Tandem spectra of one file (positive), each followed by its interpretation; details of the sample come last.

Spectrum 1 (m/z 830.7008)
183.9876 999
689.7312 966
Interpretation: Best ion formula, uncertain: C48H97NO7P+. A better scan would help confirm this. Eluted at 4008 s.

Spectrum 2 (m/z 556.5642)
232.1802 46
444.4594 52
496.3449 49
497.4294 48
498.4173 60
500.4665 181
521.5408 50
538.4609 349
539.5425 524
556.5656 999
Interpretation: Best ion formula, uncertain: C35H74NO3+. Eluted at 4009 s.

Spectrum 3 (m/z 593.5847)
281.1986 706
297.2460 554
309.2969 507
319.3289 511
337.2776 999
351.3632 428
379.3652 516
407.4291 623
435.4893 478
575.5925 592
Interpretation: Best ion formula, uncertain: C39H77O3+. A better scan would help confirm this. Eluted at 4012 s.

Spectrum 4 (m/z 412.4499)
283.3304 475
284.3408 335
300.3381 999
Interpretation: Best ion formula, uncertain: C27H58NO+. A better scan would help confirm this. Eluted at 4014 s.

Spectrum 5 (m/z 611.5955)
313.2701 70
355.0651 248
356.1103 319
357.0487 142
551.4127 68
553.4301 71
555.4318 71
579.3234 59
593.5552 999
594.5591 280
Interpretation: Best ion formula, uncertain: C39H79O4+. A better scan would help confirm this. Eluted at 4017 s.

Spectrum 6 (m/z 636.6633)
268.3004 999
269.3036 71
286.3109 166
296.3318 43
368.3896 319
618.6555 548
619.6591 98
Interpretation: Tentatively N-[(2S,3R)-3-hydroxyoctadecan-2-yl]tetracosanamide, CCCCCCCCCCCCCCCCCCCCCCCC(=O)NC(C)C(O)CCCCCCCCCCCCCCC or a related isomer (C42H85NO2, [M+H]+). Estimated probability 0.52. Eluted at 4017 s.
Peak assignments: m/z 268.3004 C18H38N+ | m/z 286.3109 C18H40NO+ | m/z 296.3318 C20H42N+ | m/z 368.3896 C24H50NO+ | m/z 618.6555 C42H84NO+
Possible structures for C42H85NO2 [M+H]+ (probability): N-[(2S,3R)-3-hydroxyoctadecan-2-yl]tetracosanamide, CCCCCCCCCCCCCCCCCCCCCCCC(=O)NC(C)C(O)CCCCCCCCCCCCCCC: 0.52 | N-(1-hydroxyoctadecan-2-yl)tetracosanamide, CCCCCCCCCCCCCCCCCCCCCCCC(=O)NC(CO)CCCCCCCCCCCCCCCC: 0.05 | not listed: 0.43

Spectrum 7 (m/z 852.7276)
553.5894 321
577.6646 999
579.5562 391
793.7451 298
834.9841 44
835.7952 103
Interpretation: Best ion formula, uncertain: C51H98NO8+. A better scan would help confirm this. Eluted at 4019 s.

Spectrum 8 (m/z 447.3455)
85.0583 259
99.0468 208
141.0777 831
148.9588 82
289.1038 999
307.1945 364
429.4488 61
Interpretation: Best ion formula, uncertain: C28H47O4+. A better scan would help confirm this. Much of the strong signal is not assigned to this ion. Eluted at 4020 s.

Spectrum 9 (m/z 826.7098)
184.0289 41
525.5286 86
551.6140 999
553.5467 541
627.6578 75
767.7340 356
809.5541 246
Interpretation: Composition C49H96NO8+; not identified further. A better scan would help confirm this. Eluted at 4020 s.

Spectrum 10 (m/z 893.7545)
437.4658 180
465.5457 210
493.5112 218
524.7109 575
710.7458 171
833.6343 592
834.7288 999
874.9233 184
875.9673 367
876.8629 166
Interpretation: Best ion formula, uncertain: C53H101N2O8+. Another ion of the same compound would help confirm this. Eluted at 4023 s.

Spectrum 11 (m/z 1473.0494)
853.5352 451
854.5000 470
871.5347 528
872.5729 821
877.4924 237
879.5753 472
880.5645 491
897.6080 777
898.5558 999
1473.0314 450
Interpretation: Best ion formula, uncertain: C81H152NO17P2+. Much of the strong signal is not assigned to this ion. Eluted at 4024 s.

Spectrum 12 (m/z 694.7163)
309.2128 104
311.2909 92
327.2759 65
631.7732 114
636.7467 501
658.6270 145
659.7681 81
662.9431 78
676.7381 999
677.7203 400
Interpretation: Likely inorganic or metal-containing ion. Estimated probability 0.65. Eluted at 4025 s.

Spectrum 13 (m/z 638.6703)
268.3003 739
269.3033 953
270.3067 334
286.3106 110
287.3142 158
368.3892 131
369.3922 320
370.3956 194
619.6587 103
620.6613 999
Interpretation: Best ion formula, uncertain: C42H86NO2+. What was isolated is the M+2 isotope of that ion. Eluted at 4025 s.

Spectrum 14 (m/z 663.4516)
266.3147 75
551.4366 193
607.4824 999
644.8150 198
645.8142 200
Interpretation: Composition C42H64O4P+; not identified further. A better scan would help confirm this. Much of the strong signal is not assigned to this ion. Eluted at 4036 s.

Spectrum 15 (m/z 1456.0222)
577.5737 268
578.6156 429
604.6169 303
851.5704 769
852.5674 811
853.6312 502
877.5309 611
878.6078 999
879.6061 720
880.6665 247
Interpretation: Best ion formula, uncertain: C81H149O17P2+. Another ion of the same compound would help confirm this. Much of the strong signal is not assigned to this ion. Eluted at 4042 s.

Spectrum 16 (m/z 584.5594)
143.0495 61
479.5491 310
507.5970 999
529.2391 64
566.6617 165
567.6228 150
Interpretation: Best ion formula, uncertain: C36H74NO4+. A better scan would help confirm this. Much of the strong signal is not assigned to this ion. Eluted at 4043 s.

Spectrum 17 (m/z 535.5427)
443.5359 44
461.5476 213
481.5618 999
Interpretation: Likely inorganic or metal-containing ion. A better scan would help confirm this. Estimated probability 0.78. Eluted at 4047 s.

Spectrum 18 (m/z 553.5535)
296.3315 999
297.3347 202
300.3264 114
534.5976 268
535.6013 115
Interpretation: Likely inorganic or metal-containing ion. A better scan would help confirm this. Estimated probability 0.78. Eluted at 4047 s.

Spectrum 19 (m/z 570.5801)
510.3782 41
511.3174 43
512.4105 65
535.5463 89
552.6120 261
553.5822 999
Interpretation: Best ion formula, uncertain: C36H76NO3+. Estimated probability 0.66. Eluted at 4050 s.
Peak assignments: m/z 535.5463 C36H71O2+

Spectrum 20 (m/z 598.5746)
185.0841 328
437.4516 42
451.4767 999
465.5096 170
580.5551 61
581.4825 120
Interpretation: Best ion formula, uncertain: C37H76NO4+. Estimated probability 0.63. Eluted at 4058 s.

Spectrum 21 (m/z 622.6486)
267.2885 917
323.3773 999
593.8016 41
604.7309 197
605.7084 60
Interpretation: Best ion formula, uncertain: C41H84NO2+. A better scan would help confirm this. Much of the strong signal is not assigned to this ion. Eluted at 4059 s.

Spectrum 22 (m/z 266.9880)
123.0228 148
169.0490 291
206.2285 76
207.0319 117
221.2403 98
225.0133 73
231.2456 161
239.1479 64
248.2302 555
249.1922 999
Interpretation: Likely inorganic or metal-containing ion. A better scan would help confirm this. Estimated probability 0.78. Eluted at 4078 s.

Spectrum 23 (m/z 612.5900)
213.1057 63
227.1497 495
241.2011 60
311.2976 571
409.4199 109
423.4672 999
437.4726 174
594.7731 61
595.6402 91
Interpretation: Best ion formula, uncertain: C38H78NO4+. Eluted at 4081 s.

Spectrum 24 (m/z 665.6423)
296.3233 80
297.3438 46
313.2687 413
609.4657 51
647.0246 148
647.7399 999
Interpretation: Best ion formula, uncertain: C43H85O4+. Much of the strong signal is not assigned to this ion. Eluted at 4090 s.

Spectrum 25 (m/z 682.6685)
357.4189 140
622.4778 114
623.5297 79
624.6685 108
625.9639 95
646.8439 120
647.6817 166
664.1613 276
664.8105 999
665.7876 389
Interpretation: Best ion formula, uncertain: C43H88NO4+. Eluted at 4093 s.

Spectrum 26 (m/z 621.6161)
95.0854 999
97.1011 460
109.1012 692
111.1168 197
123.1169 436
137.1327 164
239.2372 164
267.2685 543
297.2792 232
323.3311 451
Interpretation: Candidate ion formulas, none certain: C41H81O3+ (score 0.78, explains 85%). The first would be C41H80O3 as [M+H]+. Under C41H81O3+: fragment formulas: 323.3311 C22H43O+, 297.2792 C19H37O2+, 267.2685 C18H35O+, 239.2372 C16H31O+, 137.1327 C10H17+, 123.1169 C9H15+, 111.1168 C8H15+, 109.1012 C8H13+, 97.1011 C7H13+, 95.0854 C7H11+. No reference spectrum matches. Eluted at 4093 s.

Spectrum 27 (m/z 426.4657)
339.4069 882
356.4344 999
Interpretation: Composition C28H60NO+; not identified further. A better scan would help confirm this. Eluted at 4097 s.

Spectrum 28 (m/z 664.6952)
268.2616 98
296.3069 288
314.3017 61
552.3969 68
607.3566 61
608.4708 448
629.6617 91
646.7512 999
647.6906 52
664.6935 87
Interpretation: Composition C44H90NO2+; not identified further. A better scan would help confirm this. Much of the strong signal is not assigned to this ion. Eluted at 4099 s.

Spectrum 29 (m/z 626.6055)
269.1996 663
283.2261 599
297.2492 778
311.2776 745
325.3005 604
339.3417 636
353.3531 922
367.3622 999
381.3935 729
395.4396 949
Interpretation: Best ion formula, uncertain: C39H80NO4+. A better scan would help confirm this. Eluted at 4105 s.

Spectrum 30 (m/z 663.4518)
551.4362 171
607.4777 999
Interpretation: Composition C42H64O4P+; not identified further. A better scan would help confirm this. Eluted at 4108 s.

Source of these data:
Source: Homo sapiens
Instrument: LTQ Orbitrap Velos
Run details: time: 12 hours; treatment: mock infection; method: lipidomics, positive mode; material: Calu-3 2B4 cells
Project: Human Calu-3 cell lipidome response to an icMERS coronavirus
